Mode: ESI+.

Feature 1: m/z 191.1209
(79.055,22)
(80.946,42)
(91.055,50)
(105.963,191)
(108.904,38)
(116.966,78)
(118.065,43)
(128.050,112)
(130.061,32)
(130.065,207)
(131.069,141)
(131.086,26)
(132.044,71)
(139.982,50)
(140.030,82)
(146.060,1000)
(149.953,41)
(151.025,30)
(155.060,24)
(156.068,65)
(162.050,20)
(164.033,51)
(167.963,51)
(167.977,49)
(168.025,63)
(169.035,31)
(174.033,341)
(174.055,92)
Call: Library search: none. No confident formula. Eluted at 445 s.

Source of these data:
Source: Arabidopsis thaliana
MS platform: Q Exactive
Study design: Arabidopsis thaliana wild type (Col) and a sulfotransferase 2a (st2a) mutant were wounded and leaves sampled 0 to 6 hours afterwards. Plants were grown under ambient light or far-red enriched light, to study how genotype and light affect the wound response metabolome.
Sample: setting: far-red enriched light; material: leaves; genotype: sulfotransferase 2a mutant; time: 1 h after wounding; method: C18 reverse phase, positive ESI, Q Exactive; treatment: wounding; extract: methanol-water (1:1)
Dataset: Athaliana WT mutant 0-6h positive mode
